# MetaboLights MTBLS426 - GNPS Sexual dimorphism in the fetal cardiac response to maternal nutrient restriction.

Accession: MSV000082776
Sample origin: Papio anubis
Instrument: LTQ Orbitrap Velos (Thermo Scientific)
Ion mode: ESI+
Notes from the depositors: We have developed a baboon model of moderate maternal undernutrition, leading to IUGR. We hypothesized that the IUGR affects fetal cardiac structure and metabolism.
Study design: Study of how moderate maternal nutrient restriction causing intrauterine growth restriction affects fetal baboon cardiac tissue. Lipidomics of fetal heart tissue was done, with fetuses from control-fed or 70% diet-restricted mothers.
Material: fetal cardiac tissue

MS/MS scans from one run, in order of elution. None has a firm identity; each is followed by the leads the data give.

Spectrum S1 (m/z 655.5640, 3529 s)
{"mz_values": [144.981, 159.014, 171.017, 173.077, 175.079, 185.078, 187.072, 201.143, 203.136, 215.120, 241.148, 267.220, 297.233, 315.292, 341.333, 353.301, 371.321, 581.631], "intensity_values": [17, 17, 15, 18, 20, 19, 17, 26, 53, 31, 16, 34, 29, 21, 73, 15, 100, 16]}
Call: Composition C43H75O4+; not identified further. A better scan would help confirm this. Much of the strong signal is not assigned to this ion.

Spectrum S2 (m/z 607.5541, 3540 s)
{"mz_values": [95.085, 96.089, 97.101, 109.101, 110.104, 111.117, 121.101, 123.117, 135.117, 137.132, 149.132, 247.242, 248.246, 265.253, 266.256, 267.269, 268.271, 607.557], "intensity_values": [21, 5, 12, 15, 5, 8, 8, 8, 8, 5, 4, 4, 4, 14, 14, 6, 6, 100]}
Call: Small ions: 149.132 C11H17+, 137.132 C10H17+, 135.117 C10H15+, 123.117 C9H15+, 121.101 C9H13+, 111.117 C8H15+, 109.101 C8H13+, 97.101 C7H13+, 95.085 C7H11+. Ranked ion formulas (unconfirmed): C41H71N2O+ (66% of fragment height).

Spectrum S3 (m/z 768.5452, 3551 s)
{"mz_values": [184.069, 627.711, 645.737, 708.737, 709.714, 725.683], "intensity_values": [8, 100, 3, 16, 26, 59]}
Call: Best ion formula, uncertain: C41H80NNaO8P+. A better scan would help confirm this. Much of the strong signal is not assigned to this ion.

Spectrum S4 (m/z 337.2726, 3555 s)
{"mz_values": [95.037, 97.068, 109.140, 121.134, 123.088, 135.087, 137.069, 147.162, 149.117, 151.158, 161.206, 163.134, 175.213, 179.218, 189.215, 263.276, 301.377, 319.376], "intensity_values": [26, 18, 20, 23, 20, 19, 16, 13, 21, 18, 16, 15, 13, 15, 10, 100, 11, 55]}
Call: Best ion formula, uncertain: C21H37O3+. Much of the strong signal is not assigned to this ion.

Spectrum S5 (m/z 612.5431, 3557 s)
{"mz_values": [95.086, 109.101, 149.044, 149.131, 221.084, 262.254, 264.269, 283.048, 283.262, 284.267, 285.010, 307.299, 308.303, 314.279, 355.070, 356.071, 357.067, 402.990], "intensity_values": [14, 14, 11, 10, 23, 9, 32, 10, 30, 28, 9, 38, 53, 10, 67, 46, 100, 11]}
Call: Small ions: 109.101 C8H13+, 95.086 C7H11+.

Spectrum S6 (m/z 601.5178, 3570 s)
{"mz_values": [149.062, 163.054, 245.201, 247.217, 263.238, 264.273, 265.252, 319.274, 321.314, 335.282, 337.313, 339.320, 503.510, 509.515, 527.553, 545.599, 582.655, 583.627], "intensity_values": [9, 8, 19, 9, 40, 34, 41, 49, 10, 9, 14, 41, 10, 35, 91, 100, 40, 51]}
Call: Best ion formula, uncertain: C39H69O4+. Much of the strong signal is not assigned to this ion.

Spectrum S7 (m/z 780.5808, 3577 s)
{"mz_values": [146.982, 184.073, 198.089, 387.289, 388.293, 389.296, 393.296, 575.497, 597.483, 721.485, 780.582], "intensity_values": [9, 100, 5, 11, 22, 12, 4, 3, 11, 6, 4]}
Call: Best ion formula, uncertain: C45H81NO7P+. What was isolated is the M+2 isotope of that ion. Confidence 0.73.

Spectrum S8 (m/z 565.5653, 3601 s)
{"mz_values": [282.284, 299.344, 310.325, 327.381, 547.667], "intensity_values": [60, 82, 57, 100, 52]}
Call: Composition C36H73N2O2+; not identified further. A better scan would help confirm this. Much of the strong signal is not assigned to this ion.

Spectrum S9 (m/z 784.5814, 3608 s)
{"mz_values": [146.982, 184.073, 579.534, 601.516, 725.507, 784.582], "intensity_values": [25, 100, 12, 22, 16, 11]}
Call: Best ion formula, uncertain: C42H84NNaO8P+. Likely class: Glycerophospholipids. Confidence 0.63.
Peaks: 146.982: C2H5NaO4P+ | 725.507: C39H75NaO8P+ | 784.582: precursor

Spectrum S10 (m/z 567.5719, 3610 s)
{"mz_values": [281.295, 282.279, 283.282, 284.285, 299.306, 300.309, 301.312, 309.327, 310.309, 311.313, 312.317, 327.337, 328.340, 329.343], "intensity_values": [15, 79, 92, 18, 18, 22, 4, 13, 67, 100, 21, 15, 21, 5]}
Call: Composition C36H73N2O2+; not identified further. What was isolated is the M+2 isotope of that ion.

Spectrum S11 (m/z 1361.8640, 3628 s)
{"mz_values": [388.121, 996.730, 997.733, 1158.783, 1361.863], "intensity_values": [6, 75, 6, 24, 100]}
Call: Likely formula C68H126N2O23 ([M+Na]+, ion C68H126N2NaO23+). Confidence 0.85.
Chance of each structure for C68H126N2O23 [M+Na]+: 12% Gb4Cer d18:1/24:0, CCCCCCCCCCCCCC=CC(O)C(COC1OC(CO)C(OC2OC(CO)C(OC3OC(CO)C(O)C(OC4OC(CO)C(O)C(O)C4NC(C)=O)C3O)C(O)C2O)C(O)C1O)NC(=O)CCCCCCCCCCCCCCCCCCCCCCC | 88% other
Peaks: 1158.783: C60H113NNaO18+ | 1361.863: precursor

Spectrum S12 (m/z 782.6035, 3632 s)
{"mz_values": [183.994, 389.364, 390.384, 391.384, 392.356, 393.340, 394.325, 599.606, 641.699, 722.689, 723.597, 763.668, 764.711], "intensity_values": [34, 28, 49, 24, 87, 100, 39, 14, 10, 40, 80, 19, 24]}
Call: Best ion formula, uncertain: C45H85NO7P+. Confidence 0.73.
Peaks: 389.364: C26H47NO+• | 393.340: C28H43N+•

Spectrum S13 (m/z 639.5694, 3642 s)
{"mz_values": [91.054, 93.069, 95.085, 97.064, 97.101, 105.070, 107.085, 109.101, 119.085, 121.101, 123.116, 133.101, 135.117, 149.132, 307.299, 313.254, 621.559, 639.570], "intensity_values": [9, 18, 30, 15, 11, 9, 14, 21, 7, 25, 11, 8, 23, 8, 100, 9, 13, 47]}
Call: Best ion formula, uncertain: C43H75O3+.
Peaks: 91.054: C7H7+ | 93.069: C7H9+ | 95.085: C7H11+ | 97.064: C6H9O+ | 97.101: C7H13+ | 105.070: C8H9+ | 107.085: C8H11+ | 109.101: C8H13+ | 119.085: C9H11+ | 121.101: C9H13+ | 123.116: C9H15+ | 133.101: C10H13+ | 135.117: C10H15+ | 149.132: C11H17+ | 307.299: C21H39O+ | 313.254: C22H33O+ | 621.559: C43H73O2+ | 639.570: precursor

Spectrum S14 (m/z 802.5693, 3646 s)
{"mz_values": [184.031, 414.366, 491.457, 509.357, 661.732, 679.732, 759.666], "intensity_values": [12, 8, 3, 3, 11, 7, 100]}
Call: Best ion formula, uncertain: C45H82NNaO7P+. A better scan would help confirm this. Much of the strong signal is not assigned to this ion.

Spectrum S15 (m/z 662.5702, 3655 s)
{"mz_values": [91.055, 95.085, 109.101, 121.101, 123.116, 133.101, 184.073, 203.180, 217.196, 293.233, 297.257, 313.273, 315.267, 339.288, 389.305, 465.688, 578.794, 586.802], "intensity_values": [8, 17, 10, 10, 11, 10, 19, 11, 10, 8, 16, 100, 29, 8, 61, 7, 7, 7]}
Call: Best ion formula, uncertain: C41H76NO5+.
Peaks: 91.055: C7H7+ | 95.085: C7H11+ | 109.101: C8H13+ | 121.101: C9H13+ | 123.116: C9H15+ | 133.101: C10H13+ | 184.073: C9H12O4+• | 203.180: C15H23+ | 217.196: C16H25+ | 293.233: C15H33O5+ | 297.257: C22H33+ | 313.273: C19H37O3+ | 315.267: C22H35O+ | 339.288: C21H39O3+ | 389.305: C25H41O3+

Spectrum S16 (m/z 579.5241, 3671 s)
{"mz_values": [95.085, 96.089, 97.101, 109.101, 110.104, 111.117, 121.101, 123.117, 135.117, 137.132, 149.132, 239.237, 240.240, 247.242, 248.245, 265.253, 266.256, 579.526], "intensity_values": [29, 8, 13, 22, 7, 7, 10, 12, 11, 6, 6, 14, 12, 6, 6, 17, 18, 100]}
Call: Small ions: 149.132 C11H17+, 137.132 C10H17+, 135.117 C10H15+, 123.117 C9H15+, 121.101 C9H13+, 111.117 C8H15+, 109.101 C8H13+, 97.101 C7H13+, 95.085 C7H11+.

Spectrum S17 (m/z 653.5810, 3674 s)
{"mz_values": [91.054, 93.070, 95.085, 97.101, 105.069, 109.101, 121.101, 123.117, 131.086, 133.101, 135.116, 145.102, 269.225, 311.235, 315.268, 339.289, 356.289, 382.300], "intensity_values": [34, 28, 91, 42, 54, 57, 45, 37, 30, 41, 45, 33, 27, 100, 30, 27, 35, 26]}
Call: Small ions: 135.116 C10H15+, 133.101 C10H13+, 131.086 C10H11+, 123.117 C9H15+, 121.101 C9H13+, 109.101 C8H13+, 105.069 C8H9+, 97.101 C7H13+, 95.085 C7H11+, 93.070 C7H9+, 91.054 C7H7+. Commonly read as 91.054 (benzyl or tropylium), though other structures fit.

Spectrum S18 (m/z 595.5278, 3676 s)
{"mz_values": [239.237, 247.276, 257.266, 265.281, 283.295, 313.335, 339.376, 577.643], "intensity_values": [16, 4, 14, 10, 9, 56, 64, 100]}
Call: Composition C37H71O5+; not identified further. A better scan would help confirm this. Much of the strong signal is not assigned to this ion.

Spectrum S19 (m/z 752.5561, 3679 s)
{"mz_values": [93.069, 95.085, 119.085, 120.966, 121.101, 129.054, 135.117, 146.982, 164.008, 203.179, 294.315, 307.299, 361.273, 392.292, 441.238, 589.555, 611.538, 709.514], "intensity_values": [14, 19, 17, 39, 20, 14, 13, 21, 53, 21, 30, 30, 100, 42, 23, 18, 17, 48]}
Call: Tentatively the lipid PE O-38:5 (C43H78NO7P, [M+H]+). Confidence 0.54.
Peaks: 93.069: C7H9+ | 95.085: C7H11+ | 119.085: C9H11+ | 121.101: C9H13+ | 129.054: C6H9O3+ | 135.117: C10H15+ | 203.179: C15H23+ | 294.315: C20H40N+ | 307.299: C21H39O+ | 361.273: C23H37O3+ | 392.292: C20H43NO4P+ | 441.238: C23H38O6P+ | 589.555: C39H73O3+ | 611.538: C41H71O3+ | 709.514: C41H74O7P+

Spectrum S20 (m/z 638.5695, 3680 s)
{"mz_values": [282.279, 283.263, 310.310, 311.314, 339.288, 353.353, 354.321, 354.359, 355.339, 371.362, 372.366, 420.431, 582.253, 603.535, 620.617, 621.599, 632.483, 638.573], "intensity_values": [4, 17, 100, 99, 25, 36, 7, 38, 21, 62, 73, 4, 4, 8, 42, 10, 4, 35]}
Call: Best ion formula, uncertain: C39H76NO5+.

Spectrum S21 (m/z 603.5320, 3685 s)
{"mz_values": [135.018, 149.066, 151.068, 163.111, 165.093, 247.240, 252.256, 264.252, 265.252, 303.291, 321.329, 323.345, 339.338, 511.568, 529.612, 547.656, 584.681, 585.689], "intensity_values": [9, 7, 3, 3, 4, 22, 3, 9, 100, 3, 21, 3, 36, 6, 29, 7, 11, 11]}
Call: Best ion formula, uncertain: C39H71O4+.

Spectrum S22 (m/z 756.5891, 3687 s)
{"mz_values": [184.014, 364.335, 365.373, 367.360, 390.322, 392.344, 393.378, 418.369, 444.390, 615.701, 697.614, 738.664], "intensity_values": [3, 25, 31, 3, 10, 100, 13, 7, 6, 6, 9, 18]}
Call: Composition C43H83NO7P+; not identified further. Likely class: Glycerophospholipids. A better scan would help confirm this. Confidence 0.98.
Peaks: 418.369: C27H48NO2+

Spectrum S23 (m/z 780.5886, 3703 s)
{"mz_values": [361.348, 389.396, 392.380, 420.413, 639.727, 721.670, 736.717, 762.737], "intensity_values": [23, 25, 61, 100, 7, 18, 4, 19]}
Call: Composition C45H83NO7P+; not identified further. A better scan would help confirm this. Much of the strong signal is not assigned to this ion.

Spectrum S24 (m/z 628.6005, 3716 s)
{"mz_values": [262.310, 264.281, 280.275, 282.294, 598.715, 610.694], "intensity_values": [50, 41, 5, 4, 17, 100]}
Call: Composition C42H78NO2+; not identified further. A better scan would help confirm this. Much of the strong signal is not assigned to this ion.

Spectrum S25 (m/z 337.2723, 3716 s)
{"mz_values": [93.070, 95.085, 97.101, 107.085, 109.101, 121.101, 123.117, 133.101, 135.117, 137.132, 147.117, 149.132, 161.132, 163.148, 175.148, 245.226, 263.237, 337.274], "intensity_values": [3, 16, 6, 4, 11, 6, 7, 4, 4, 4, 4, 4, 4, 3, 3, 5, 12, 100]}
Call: Likely the lipid MG 18:2 (C21H38O4, [M+H-H2O]+). Confidence 0.72.
Peaks: 93.070: C7H9+ | 95.085: C7H11+ | 97.101: C7H13+ | 107.085: C8H11+ | 109.101: C8H13+ | 121.101: C9H13+ | 123.117: C9H15+ | 133.101: C10H13+ | 135.117: C10H15+ | 137.132: C10H17+ | 147.117: C11H15+ | 149.132: C11H17+ | 161.132: C12H17+ | 163.148: C12H19+ | 175.148: C13H19+ | 245.226: C18H29+ | 263.237: C18H31O+ | 337.274: precursor
